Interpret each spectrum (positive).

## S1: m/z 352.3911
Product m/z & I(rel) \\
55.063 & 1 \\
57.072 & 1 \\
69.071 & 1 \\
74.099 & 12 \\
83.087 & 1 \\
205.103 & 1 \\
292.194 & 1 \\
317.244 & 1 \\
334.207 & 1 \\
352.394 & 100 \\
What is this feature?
Ion formula probably C24H50N+. This scan alone may not settle the call. Observed at 8.4 min.

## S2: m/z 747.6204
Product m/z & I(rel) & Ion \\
59.063 & 5 &  \\
184.071 & 6 &  \\
340.295 & 5 &  \\
354.398 & 7 &  \\
355.412 & 11 &  \\
356.408 & 3 &  \\
356.423 & 4 &  \\
357.415 & 3 &  \\
606.541 & 20 & C38H72NO4+ \\
747.609 & 100 &  \\
Annotation?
Ion formula probably C45H83N2O6+. This ion alone may not settle the call. Observed at 8.6 min.

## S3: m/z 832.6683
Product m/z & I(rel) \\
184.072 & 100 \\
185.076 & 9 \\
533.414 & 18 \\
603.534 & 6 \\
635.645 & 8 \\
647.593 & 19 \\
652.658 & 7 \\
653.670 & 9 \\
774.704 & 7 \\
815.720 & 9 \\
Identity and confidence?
Ion formula probably C47H93NO8P+. The selected precursor is its M+2 isotope peak. Observed at 8.7 min.

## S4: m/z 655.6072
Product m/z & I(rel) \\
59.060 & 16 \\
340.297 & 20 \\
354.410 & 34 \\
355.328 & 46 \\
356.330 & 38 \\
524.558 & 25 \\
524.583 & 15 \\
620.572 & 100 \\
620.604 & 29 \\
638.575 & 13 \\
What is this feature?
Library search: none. Formula: undetermined. Precursor loses H2O + NH3 to 620.572. By mass alone: 59.060 C2H7N2+. Observed at 8.7 min.

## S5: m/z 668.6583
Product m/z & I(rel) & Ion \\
264.279 & 4 &  \\
282.281 & 5 & C18H36NO+ \\
300.294 & 3 &  \\
354.416 & 2 &  \\
395.314 & 2 &  \\
549.489 & 3 &  \\
610.560 & 7 &  \\
632.628 & 5 &  \\
650.647 & 35 & C42H84NO3+ loss of H2O \\
668.655 & 100 & precursor \\
Best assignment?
A weak lead: Cer 42:0;O3, C42H85NO4, [M+H]+. Observed at 8.7 min.

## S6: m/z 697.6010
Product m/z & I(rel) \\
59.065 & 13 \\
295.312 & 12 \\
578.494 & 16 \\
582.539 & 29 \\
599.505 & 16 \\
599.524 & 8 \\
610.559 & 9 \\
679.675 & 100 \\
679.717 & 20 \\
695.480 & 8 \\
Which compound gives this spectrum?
Reads as inorganic or metal-containing ion. This scan alone may not settle the call. Observed at 8.7 min.

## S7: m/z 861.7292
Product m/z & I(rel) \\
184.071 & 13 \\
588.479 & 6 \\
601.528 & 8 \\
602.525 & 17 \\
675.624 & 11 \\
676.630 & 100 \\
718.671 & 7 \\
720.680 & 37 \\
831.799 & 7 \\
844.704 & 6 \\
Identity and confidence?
Ion formula probably C53H98NO7+. The selected precursor is its M+1 isotope peak. Observed at 9.2 min.

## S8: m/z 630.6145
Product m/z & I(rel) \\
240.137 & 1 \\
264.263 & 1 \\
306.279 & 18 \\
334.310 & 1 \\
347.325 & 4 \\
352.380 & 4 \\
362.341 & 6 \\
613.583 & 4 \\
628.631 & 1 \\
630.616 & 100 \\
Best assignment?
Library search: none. Formula candidates: C42H80NO2+ 0.23. Observed at 9.4 min.

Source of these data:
Species: Mus musculus
Sample metadata: time: 24 weeks of age; treatment: high-fat diet; material: dorsal root ganglia; strain: C57BL/6
Study: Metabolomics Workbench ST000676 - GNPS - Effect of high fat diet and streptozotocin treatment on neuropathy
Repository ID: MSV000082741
